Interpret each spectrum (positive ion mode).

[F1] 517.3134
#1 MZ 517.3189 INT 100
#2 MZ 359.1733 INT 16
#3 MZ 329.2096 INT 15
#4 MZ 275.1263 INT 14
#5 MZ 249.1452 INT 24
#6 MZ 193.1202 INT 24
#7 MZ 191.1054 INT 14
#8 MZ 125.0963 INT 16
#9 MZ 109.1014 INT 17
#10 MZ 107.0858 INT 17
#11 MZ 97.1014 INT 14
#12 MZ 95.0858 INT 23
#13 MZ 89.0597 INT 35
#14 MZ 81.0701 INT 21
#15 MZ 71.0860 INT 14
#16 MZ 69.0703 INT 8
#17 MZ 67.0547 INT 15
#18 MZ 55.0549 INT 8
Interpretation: By mass alone: 109.1014 C8H13+, 107.0858 C8H11+, 97.1014 C7H13+, 95.0858 C7H11+, 89.0597 C4H9O2+, 81.0701 C6H9+, 71.0860 C5H11+, 69.0703 C5H9+, 67.0547 C5H7+, 55.0549 C4H7+. Commonly read as 89.0597 (polyethylene glycol unit), though other structures fit. Retention 6.0 min.

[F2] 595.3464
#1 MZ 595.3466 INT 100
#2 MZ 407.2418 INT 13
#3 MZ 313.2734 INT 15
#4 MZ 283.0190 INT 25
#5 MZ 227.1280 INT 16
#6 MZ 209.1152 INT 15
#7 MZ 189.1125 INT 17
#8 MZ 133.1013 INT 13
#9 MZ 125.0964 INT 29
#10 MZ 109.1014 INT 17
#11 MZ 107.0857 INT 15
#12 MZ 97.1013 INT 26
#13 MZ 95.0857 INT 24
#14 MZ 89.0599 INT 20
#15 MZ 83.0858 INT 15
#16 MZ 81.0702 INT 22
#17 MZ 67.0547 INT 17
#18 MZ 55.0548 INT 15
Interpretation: Tentative composition C32H51O10+. A better scan would help confirm this. Retention 5.9 min.
Peak assignments: 55.0548: C4H7+ | 67.0547: C5H7+ | 81.0702: C6H9+ | 83.0858: C6H11+ | 89.0599: C4H9O2+ | 95.0857: C7H11+ | 97.1013: C7H13+ | 107.0857: C8H11+ | 109.1014: C8H13+ | 189.1125: C9H17O4+ | 227.1280: C12H19O4+ | 313.2734: C19H37O3+ | 407.2418: C23H35O6+ | 595.3466: precursor

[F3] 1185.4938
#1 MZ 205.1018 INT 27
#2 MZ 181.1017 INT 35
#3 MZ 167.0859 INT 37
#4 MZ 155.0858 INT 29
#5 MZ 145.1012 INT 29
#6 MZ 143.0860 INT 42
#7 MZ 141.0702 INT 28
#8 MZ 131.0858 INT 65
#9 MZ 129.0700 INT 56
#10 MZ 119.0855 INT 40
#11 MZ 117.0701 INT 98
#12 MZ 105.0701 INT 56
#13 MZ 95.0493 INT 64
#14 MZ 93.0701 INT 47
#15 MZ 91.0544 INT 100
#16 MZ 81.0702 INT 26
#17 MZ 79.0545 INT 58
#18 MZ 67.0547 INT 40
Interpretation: By mass alone: 155.0858 C12H11+, 145.1012 C11H13+, 143.0860 C11H11+, 141.0702 C11H9+, 131.0858 C10H11+, 129.0700 C10H9+, 119.0855 C9H11+, 117.0701 C9H9+, 105.0701 C8H9+, 95.0493 C6H7O+, 93.0701 C7H9+, 91.0544 C7H7+, 81.0702 C6H9+, 79.0545 C6H7+, 67.0547 C5H7+. Commonly read as 91.0544 (benzyl or tropylium), though other structures fit. Retention 6.0 min.

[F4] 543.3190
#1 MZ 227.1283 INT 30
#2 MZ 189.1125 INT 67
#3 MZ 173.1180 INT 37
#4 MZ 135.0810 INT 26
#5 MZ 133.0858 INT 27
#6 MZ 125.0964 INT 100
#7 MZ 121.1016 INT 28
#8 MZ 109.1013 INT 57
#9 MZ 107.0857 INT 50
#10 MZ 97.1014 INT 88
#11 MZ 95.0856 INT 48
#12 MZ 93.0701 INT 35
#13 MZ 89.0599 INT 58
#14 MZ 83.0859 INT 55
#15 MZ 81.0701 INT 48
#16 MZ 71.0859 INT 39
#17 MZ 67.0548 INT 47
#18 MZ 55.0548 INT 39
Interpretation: By mass alone: 173.1180 C9H17O3+, 135.0810 C9H11O+, 109.1013 C8H13+, 107.0857 C8H11+, 97.1014 C7H13+, 95.0856 C7H11+, 93.0701 C7H9+, 89.0599 C4H9O2+, 83.0859 C6H11+, 81.0701 C6H9+, 71.0859 C5H11+, 67.0548 C5H7+, 55.0548 C4H7+. Commonly read as 89.0599 (polyethylene glycol unit), though other structures fit. Ranked ion formulas (unconfirmed): C28H47O10+ 0.22; C27H48N2O7P+ 0.14. Retention 6.0 min.

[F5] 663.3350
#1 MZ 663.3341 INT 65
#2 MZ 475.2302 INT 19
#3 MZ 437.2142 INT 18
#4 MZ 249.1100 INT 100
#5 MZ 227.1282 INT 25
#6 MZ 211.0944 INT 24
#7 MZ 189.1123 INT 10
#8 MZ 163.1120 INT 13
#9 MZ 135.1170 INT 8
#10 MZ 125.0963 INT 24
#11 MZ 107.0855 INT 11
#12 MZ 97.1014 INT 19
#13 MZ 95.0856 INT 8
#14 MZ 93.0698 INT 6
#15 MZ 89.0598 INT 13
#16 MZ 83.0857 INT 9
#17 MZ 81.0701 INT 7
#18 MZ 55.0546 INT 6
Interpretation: Likely formula C33H52O12 ([M+Na]+, ion C33H52NaO12+). This ion alone may not settle the call. Retention 6.0 min.
Peak assignments: 55.0546: C4H7+ | 81.0701: C6H9+ | 83.0857: C6H11+ | 89.0598: C4H9O2+ | 93.0698: C7H9+ | 95.0856: C7H11+ | 97.1014: C7H13+ | 107.0855: C8H11+ | 135.1170: C10H15+ | 163.1120: C11H15O+ | 189.1123: C9H17O4+ | 211.0944: C9H16NaO4+ | 227.1282: C12H19O4+ | 249.1100: C12H18NaO4+ | 437.2142: C21H34NaO8+ | 475.2302: C24H36NaO8+ | 663.3341: precursor

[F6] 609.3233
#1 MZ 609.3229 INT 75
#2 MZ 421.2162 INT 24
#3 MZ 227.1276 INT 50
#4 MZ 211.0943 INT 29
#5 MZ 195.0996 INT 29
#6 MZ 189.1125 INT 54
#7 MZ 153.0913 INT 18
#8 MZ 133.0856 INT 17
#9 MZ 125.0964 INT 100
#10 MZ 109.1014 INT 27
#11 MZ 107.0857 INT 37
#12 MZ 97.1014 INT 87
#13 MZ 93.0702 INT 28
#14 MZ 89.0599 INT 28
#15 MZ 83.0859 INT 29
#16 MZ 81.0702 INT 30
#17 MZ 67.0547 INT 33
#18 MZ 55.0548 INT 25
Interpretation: Tentative composition C30H50NaO11+. Retention 6.0 min.
Peak assignments: 55.0548: C4H7+ | 67.0547: C5H7+ | 81.0702: C6H9+ | 83.0859: C6H11+ | 89.0599: C4H9O2+ | 93.0702: C7H9+ | 97.1014: C7H13+ | 107.0857: C8H11+ | 109.1014: C8H13+ | 153.0913: C9H13O2+ | 189.1125: C9H17O4+ | 195.0996: C9H16NaO3+ | 211.0943: C9H16NaO4+ | 227.1276: C12H19O4+ | 609.3229: precursor

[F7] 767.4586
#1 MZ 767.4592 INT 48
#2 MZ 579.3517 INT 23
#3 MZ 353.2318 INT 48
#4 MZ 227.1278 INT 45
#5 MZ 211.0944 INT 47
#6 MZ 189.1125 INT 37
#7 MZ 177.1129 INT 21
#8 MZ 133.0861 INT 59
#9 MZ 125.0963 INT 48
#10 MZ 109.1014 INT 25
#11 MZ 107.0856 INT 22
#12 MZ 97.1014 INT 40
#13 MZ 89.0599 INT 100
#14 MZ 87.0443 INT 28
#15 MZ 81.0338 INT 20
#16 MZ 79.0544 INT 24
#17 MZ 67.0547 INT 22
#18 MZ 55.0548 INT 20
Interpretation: Tentative composition C39H68NaO13+. This ion alone may not settle the call. Retention 6.0 min.
Peak assignments: 55.0548: C4H7+ | 67.0547: C5H7+ | 79.0544: C6H7+ | 81.0338: C5H5O+ | 87.0443: C4H7O2+ | 89.0599: C4H9O2+ | 97.1014: C7H13+ | 107.0856: C8H11+ | 109.1014: C8H13+ | 177.1129: C8H17O4+ | 189.1125: C9H17O4+ | 211.0944: C9H16NaO4+ | 227.1278: C12H19O4+ | 767.4592: precursor

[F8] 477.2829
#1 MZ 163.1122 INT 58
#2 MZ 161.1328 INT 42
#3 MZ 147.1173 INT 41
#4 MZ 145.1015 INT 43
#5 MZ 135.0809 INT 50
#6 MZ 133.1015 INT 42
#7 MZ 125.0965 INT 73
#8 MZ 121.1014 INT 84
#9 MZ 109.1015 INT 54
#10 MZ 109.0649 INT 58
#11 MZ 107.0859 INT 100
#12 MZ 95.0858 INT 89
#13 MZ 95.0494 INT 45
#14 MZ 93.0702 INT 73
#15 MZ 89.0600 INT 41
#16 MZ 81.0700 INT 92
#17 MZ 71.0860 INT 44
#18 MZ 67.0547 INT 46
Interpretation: By mass alone: 163.1122 C11H15O+, 161.1328 C12H17+, 147.1173 C11H15+, 145.1015 C11H13+, 135.0809 C9H11O+, 109.1015 C8H13+, 109.0649 C7H9O+, 107.0859 C8H11+, 95.0858 C7H11+, 95.0494 C6H7O+, 93.0702 C7H9+, 89.0600 C4H9O2+, 81.0700 C6H9+, 71.0860 C5H11+, 67.0547 C5H7+. Commonly read as 89.0600 (polyethylene glycol unit), though other structures fit. Ranked ion formulas (unconfirmed): C27H41O7+ 0.23. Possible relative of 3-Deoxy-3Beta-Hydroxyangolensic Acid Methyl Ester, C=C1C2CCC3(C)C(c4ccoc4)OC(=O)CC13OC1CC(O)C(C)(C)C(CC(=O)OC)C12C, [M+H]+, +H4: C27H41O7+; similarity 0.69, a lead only. Retention 6.0 min.

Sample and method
Instrument: Q Exactive
This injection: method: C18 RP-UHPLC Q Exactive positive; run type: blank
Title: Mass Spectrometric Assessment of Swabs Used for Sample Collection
